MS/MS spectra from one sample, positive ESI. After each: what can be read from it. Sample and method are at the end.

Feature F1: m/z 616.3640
m/z 84.080 = 455 "C5H10N+" | 86.096 = 172 "C5H12N+" | 120.080 = 342 "C8H10N+" | 122.163 = 33 | 129.101 = 490 "C6H13N2O+" | 181.131 = 55 "C10H17N2O+" | 186.126 = 49 "C13H16N+" | 217.131 = 490 "C13H17N2O+" | 241.152 = 124 "C12H21N2O3+" | 245.126 = 287 "C14H17N2O2+" | 263.135 = 34 | 279.168 = 150 "C15H23N2O3+" | 310.208 = 65 | 320.192 = 44 | 338.206 = 250 | 343.198 = 41 "C20H27N2O3+" | 370.214 = 38 | 376.220 = 273 "C20H30N3O4+" | 457.276 = 140 "C25H37N4O4+" | 485.270 = 140 "C26H37N4O5+" | 503.284 = 33 | 616.366 = 1000 "C32H50N5O7+ precursor".
Best ion formula, uncertain: C32H50N5O7+. Elutes at 201 s.
Chance of each structure for C32H49N5O7 [M+H]+: Cc1cc(=O)oc2cc(NC(=O)C(CCCCN)NC(=O)C(CC(C)C)NC(=O)C(NC(=O)OC(C)(C)C)C(C)C)ccc12 (34%) | not listed (66%)

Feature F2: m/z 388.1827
m/z 86.096 = 189 "C5H12N+" | 120.080 = 137 "C8H10N+" | 132.080 = 35 | 146.059 = 214 "C9H8NO+" | 156.101 = 136 "C8H14NO2+" | 159.090 = 780 "C10H11N2+" | 187.084 = 39 | 188.069 = 1000 "C11H10NO2+" | 205.095 = 231 "C11H13N2O2+".
Ion C20H26N3O5+, likely [M+H]+ of C20H25N3O5; structure open. Elutes at 208 s.

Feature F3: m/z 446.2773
m/z 91.053 = 307 "C7H7+" | 267.148 = 20 "C16H24ClO+" | 354.216 = 367 "C20H33ClNO2+ (loss of C7H8)" | 446.278 = 1000 "C27H41ClNO2+ precursor".
[M]+ of C27H41ClNO2; best candidate, uncertain: Strepthonium A, CC(C)(C)CC(C)(C)c1ccc(OCCOCC[N+](C)(C)Cc2ccccc2)c(Cl)c1. Elutes at 316 s.
Chance of each structure for C27H41ClNO2 [M]+: Strepthonium A, CC(C)(C)CC(C)(C)c1ccc(OCCOCC[N+](C)(C)Cc2ccccc2)c(Cl)c1 (65%) | not listed (35%)

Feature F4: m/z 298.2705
m/z 79.054 = 47 "C6H7+" | 81.069 = 283 "C6H9+" | 83.085 = 229 "C6H11+" | 93.069 = 106 "C7H9+" | 95.085 = 315 "C7H11+" | 97.100 = 166 "C7H13+" | 109.100 = 244 "C8H13+" | 111.116 = 47 "C8H15+" | 121.100 = 225 "C9H13+" | 123.116 = 105 "C9H15+" | 135.115 = 61 "C10H15+" | 137.131 = 48 "C10H17+" | 149.131 = 59 "C11H17+" | 163.146 = 46 | 237.218 = 47 "C16H29O+ (loss of C2H7NO)" | 245.225 = 46 "C18H29+ (loss of 2 H2O + NH3)" | 262.224 = 48 | 263.234 = 107 "C18H31O+ (loss of H2O + NH3)" | 280.232 = 60 | 280.260 = 244 "C18H34NO+ (loss of H2O)" | 281.245 = 533 "C18H33O2+ (loss of NH3)" | 298.271 = 1000 "C18H36NO2+ precursor".
Tentatively the lipid NAE 16:1 (C18H35NO2, [M+H]+). Elutes at 326 s.

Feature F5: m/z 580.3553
m/z 85.101 = 64 "C6H13+" | 87.043 = 32 | 89.059 = 527 | 133.085 = 368 | 141.009 = 31 | 155.024 = 89 "C8H8ClO+" | 169.040 = 55 "C9H10ClO+" | 177.111 = 101 | 183.055 = 68 "C10H12ClO+" | 197.071 = 32 | 281.164 = 1000 "C17H26ClO+" | 325.190 = 260 | 325.270 = 59 "C20H37O3+" | 369.216 = 103 | 447.342 = 32 | 563.330 = 100 "C29H52ClO8+ (loss of NH3)".
Ion C29H55ClNO8+, likely [M+NH4]+ of C29H51ClO8; structure open. Elutes at 347 s.
Chance of each structure for C29H51ClO8 [M+NH4]+: CCCCCCCCCc1ccc(OCCOCCOCCOCCOCCOCCOCCO)c(Cl)c1 (in silico) (16%) | not listed (84%)

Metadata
Organism or sample type: Homo sapiens
Mass spectrometer: Q Exactive
Study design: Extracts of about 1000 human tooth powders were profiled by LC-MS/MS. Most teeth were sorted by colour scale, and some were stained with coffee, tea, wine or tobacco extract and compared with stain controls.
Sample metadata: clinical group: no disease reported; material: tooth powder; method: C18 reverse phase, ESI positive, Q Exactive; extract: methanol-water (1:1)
Dataset: phase2 1000 teeth
